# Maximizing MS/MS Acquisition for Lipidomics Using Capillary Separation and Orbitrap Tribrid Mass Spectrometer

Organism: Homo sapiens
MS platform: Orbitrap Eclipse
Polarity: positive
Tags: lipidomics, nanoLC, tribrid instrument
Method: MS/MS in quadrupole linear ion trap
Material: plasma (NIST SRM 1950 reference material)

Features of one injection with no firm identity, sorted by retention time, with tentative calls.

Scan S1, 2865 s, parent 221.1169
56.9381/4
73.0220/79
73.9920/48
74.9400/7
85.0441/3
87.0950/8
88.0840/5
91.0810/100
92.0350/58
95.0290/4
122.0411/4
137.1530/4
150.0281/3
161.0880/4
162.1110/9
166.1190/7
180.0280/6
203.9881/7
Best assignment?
Ion formula probably C13H17O3+. May be an in-source fragment. Some main peaks are unassigned, so the spectrum may be mixed.

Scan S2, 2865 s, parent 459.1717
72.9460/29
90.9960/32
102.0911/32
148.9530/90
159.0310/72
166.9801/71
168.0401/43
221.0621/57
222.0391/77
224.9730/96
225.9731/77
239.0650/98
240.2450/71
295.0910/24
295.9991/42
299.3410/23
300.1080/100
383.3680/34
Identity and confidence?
No confident formula. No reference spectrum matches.

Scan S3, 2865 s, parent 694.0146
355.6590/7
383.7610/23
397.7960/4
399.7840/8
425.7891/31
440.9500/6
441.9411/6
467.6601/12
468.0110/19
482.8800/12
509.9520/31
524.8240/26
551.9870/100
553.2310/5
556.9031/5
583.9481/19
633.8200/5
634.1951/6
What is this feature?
Likely inorganic or metal-containing ion.

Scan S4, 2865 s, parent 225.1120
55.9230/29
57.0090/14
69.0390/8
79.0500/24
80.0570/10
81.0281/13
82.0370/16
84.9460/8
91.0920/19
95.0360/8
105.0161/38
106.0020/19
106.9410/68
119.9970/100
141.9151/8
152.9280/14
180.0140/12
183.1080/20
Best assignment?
Ion formula C12H17O4+; adduct and structure open. A better scan would help confirm this. Some main peaks are unassigned, so the spectrum may be mixed.

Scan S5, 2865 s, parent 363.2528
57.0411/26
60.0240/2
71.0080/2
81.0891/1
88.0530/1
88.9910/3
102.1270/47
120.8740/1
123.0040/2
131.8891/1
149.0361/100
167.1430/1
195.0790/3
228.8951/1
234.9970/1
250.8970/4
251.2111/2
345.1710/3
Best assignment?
Ion formula C22H35O4+; adduct and structure open. A better scan would help confirm this. Some main peaks are unassigned, so the spectrum may be mixed.

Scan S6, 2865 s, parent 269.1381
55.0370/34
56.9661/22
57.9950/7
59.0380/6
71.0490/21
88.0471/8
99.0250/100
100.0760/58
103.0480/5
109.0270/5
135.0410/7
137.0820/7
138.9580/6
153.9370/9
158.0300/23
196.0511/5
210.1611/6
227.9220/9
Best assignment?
No confident formula. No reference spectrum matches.

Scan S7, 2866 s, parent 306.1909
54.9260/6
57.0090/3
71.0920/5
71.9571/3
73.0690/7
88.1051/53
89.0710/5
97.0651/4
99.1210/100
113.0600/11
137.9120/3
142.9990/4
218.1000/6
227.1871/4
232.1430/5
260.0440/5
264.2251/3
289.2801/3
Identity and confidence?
Ion formula probably C14H28NO6+. This spectrum alone may not be enough to confirm it. Some main peaks are unassigned, so the spectrum may be mixed.

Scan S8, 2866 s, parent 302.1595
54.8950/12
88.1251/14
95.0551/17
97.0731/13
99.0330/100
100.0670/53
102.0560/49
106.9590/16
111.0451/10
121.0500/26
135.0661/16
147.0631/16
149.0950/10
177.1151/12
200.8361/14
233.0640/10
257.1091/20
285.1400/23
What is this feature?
Ion formula C14H24NO6+; adduct and structure open. A better scan would help confirm this. Some main peaks are unassigned, so the spectrum may be mixed.

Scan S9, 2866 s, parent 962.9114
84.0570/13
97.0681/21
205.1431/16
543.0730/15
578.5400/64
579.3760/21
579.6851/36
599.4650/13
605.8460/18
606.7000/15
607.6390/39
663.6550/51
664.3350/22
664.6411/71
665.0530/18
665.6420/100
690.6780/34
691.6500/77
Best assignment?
Ion formula probably C61H120NO6+.

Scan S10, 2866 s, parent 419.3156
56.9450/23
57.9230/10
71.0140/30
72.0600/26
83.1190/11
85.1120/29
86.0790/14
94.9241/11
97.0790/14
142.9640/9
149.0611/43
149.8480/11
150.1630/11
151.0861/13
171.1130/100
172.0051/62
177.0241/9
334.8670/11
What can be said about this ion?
Ion formula probably C26H43O4+. Some main peaks are unassigned, so the spectrum may be mixed.

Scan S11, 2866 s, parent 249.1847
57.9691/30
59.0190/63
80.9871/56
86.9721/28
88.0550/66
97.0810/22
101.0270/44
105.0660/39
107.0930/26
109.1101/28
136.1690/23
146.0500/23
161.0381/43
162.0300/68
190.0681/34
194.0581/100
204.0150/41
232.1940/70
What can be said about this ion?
No confident formula. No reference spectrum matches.

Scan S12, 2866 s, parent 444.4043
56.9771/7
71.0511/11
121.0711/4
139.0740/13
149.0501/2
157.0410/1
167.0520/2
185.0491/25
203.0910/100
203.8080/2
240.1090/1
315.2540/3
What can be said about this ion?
Ion formula C26H54NO4+; adduct and structure open. A better scan would help confirm this. Some main peaks are unassigned, so the spectrum may be mixed.

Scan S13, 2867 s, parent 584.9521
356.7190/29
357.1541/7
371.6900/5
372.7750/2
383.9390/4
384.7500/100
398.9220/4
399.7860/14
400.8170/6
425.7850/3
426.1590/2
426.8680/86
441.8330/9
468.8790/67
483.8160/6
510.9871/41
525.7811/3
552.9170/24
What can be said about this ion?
Likely inorganic or metal-containing ion.

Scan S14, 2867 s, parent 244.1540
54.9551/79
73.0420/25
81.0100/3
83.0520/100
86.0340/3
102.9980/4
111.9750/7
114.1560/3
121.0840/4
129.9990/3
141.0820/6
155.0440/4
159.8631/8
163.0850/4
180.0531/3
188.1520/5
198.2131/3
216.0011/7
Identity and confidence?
Ion formula C12H22NO4+; adduct and structure open. A better scan would help confirm this. Some main peaks are unassigned, so the spectrum may be mixed.

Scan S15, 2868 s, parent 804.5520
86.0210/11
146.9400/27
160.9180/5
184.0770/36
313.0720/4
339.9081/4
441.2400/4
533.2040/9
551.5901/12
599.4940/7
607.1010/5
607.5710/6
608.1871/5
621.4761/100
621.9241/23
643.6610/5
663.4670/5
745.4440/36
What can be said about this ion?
Ion formula probably C44H80NNaO8P+.
